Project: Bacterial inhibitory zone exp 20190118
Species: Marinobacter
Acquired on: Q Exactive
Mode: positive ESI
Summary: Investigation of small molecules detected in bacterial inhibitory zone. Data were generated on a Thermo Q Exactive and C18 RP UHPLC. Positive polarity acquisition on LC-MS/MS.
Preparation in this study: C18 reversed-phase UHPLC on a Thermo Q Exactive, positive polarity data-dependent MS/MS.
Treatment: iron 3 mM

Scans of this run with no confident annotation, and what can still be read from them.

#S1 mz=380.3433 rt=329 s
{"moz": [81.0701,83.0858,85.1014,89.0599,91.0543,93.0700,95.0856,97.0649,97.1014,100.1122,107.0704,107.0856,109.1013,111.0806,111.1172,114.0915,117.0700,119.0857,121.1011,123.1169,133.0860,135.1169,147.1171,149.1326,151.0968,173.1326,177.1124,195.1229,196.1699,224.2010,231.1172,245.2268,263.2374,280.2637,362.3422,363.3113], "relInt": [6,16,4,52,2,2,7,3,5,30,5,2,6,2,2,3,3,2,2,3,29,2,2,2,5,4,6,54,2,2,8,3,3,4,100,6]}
Fragments with one fitting formula: 109.1013 C8H13+, 100.1122 C6H14N+, 95.0856 C7H11+, 89.0599 C4H9O2+, 83.0858 C6H11+, 81.0701 C6H9+.

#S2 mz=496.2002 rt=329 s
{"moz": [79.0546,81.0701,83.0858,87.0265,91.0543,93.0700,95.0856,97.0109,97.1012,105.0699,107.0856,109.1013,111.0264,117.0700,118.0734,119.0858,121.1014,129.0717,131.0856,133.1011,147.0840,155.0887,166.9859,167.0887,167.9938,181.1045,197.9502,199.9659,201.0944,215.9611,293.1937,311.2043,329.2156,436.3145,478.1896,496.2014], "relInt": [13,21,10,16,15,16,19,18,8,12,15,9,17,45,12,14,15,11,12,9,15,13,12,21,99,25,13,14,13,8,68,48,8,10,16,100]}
Mass differences fit H2O to 478.1896. Ranked ion formulas (unconfirmed): C24H34NO8S+ (100% of fragment height). Top candidate: [M+H]+ of C24H33NO8S. Assuming C24H34NO8S+: assigned ions: 478.1896 C24H32NO7S+, 293.1937 C18H29OS+, 201.0944 C10H17O2S+, 181.1045 C11H17S+, 167.0887 C10H15S+, 155.0887 C9H15S+, 147.0840 C7H15OS+, 133.1011 C10H13+, 131.0856 C10H11+, 121.1014 C9H13+, 119.0858 C9H11+, 117.0700 C9H9+, 111.0264 C6H7S+, 109.1013 C8H13+, 107.0856 C8H11+, 105.0699 C8H9+, 97.1012 C7H13+, 97.0109 C5H5S+, 95.0856 C7H11+, 93.0700 C7H9+, 91.0543 C7H7+, 87.0265 C4H7S+, 83.0858 C6H11+, 81.0701 C6H9+, 79.0546 C6H7+.

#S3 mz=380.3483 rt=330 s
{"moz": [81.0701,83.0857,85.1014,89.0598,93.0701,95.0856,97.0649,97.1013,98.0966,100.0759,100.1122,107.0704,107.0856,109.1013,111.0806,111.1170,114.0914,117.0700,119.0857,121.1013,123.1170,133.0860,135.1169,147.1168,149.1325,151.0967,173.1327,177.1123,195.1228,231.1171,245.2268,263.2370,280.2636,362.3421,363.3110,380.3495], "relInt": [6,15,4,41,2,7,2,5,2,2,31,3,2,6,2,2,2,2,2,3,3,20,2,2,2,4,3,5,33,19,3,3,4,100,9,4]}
Fragments with one fitting formula: 109.1013 C8H13+, 100.1122 C6H14N+, 97.1013 C7H13+, 95.0856 C7H11+, 89.0598 C4H9O2+, 83.0857 C6H11+, 81.0701 C6H9+.
